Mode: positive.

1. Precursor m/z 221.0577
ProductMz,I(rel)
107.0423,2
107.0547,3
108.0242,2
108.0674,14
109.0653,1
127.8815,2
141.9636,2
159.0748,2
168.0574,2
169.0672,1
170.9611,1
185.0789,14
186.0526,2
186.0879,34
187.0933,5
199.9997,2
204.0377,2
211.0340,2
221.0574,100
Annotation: C10H10ClN4+; most likely C10H9ClN4 as [M+H]+. No structure assigned. This scan alone may not settle the call. Confidence 0.87. Retention time: 0.9 min.
Structure candidates for C10H9ClN4 [M+H]+, most likely first: 4-N-(6-chloropyridazin-3-yl)benzene-1,4-diamine, Nc1ccc(Nc2ccc(Cl)nn2)cc1: 23%; 4-N-(5-chloropyrimidin-2-yl)benzene-1,4-diamine, Nc1ccc(Nc2ncc(Cl)cn2)cc1: 3%; Nc1ccc(Nc2nccc(Cl)n2)cc1 (in silico): 3%; not listed: 71%

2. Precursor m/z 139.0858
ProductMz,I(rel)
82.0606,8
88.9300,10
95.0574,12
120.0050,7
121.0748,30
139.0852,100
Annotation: Composition C7H11N2O+; not identified further. This scan alone may not settle the call. Retention time: 1.2 min.

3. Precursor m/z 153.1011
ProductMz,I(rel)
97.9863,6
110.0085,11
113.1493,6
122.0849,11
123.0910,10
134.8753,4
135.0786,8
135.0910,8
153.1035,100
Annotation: Composition C8H13N2O+; not identified further. This scan alone may not settle the call. Retention time: 1.3 min.

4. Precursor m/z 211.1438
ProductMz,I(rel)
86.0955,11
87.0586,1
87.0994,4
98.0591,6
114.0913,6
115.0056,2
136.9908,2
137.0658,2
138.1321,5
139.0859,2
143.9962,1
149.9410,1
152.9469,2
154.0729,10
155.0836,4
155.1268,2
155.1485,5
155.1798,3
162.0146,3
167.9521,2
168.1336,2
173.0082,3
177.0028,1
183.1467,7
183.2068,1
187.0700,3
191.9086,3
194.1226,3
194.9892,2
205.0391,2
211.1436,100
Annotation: Tentatively Cyclo(proline-leucine), CC(C)CC1NC(=O)C2CCCN2C1=O or a related isomer (C11H18N2O2, [M+H]+). Retention time: 1.3 min.

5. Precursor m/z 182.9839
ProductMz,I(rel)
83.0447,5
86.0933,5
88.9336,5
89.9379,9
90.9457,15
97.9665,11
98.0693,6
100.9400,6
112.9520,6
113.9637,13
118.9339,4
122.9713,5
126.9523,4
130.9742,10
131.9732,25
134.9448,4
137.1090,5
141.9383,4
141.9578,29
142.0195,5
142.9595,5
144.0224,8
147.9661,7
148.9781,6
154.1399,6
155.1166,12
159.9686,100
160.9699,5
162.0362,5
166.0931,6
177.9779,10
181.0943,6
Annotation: Reads as inorganic or metal-containing ion. This scan alone may not settle the call. Confidence 0.78. Retention time: 1.3 min.

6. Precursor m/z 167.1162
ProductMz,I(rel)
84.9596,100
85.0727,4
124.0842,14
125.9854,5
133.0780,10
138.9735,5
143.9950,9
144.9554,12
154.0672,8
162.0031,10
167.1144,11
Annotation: Tentative composition C9H15N2O+. This scan alone may not settle the call. Some main peaks are unassigned, so the spectrum may be mixed. Retention time: 1.5 min.

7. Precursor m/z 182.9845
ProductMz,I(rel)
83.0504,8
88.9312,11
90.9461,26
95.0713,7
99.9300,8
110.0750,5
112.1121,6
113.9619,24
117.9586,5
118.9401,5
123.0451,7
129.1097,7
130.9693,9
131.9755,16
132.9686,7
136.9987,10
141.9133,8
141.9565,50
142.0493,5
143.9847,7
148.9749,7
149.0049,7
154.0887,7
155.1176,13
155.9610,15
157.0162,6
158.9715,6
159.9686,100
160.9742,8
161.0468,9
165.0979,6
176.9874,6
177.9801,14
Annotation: Reads as inorganic or metal-containing ion. This scan alone may not settle the call. Confidence 0.78. Retention time: 2.0 min.

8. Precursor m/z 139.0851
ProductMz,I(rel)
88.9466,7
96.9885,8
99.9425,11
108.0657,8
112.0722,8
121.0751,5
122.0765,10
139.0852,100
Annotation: Composition C7H11N2O+; not identified further. This scan alone may not settle the call. Retention time: 2.3 min.

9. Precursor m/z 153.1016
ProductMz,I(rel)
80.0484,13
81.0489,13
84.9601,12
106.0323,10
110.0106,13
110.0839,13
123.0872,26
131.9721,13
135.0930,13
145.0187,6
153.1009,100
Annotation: Tentative composition C8H13N2O+. This scan alone may not settle the call. Retention time: 2.5 min.

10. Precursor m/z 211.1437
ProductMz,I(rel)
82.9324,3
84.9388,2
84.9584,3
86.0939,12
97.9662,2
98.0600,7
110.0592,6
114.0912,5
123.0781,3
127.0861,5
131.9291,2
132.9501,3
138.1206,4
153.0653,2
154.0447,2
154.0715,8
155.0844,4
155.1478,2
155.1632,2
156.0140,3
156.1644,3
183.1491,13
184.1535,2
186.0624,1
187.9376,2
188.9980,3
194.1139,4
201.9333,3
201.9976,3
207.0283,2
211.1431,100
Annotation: Tentatively Cyclo(proline-leucine), CC(C)CC1NC(=O)C2CCCN2C1=O or a related isomer (C11H18N2O2, [M+H]+). Retention time: 2.5 min.

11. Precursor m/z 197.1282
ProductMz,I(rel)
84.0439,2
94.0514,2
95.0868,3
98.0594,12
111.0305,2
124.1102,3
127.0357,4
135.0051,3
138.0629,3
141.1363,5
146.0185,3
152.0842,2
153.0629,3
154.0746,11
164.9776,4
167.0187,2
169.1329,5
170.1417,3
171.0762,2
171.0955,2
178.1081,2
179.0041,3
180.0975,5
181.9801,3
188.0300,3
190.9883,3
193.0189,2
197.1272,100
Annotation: Tentative composition C10H17N2O2+. Retention time: 2.8 min.

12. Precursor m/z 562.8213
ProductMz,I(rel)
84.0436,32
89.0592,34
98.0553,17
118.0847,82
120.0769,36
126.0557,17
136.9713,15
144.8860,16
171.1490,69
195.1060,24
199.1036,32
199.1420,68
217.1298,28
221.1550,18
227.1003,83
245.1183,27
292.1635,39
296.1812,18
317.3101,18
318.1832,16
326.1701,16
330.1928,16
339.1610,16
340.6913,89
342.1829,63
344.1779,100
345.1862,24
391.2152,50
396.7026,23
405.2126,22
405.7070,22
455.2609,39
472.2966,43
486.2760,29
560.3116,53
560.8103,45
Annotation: No confident match or formula. Retention time: 2.8 min.

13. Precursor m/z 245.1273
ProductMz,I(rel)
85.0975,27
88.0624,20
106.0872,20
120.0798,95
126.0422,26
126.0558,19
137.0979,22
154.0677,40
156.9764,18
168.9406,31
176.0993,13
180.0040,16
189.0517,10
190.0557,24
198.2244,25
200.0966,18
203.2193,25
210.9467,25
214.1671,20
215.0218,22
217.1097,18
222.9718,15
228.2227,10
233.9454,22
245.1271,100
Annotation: Tentative composition C14H17N2O2+. This scan alone may not settle the call. Some main peaks are unassigned, so the spectrum may be mixed. Retention time: 3.0 min.

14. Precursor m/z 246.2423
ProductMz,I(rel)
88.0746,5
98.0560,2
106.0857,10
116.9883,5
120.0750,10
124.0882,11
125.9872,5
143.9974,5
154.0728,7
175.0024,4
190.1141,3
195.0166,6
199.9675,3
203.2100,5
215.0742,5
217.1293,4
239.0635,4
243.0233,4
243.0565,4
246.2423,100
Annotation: Tentative composition C14H32NO2+. This scan alone may not settle the call. Retention time: 3.1 min.

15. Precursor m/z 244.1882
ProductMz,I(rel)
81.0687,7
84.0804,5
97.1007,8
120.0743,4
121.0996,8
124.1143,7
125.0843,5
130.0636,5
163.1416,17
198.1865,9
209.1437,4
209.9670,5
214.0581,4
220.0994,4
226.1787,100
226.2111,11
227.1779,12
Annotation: C13H26NO3+; most likely C13H25NO3 as [M+H]+. No structure assigned. This scan alone may not settle the call. Confidence 0.74. Retention time: 3.1 min.
Peak formulas, by exact mass: 226.1787: C13H24NO2+ loss of H2O; 198.1865: C12H24NO+ loss of CH2O2; 121.0996: C9H13+ loss of C4H13NO3; 97.1007: C7H13+ loss of C6H13NO3; 84.0804: C5H10N+ loss of C8H16O3; 81.0687: C6H9+ loss of C7H17NO3

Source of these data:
Instrument: maXis 4G
Run type: blank
Study: AMG Bloom Attack
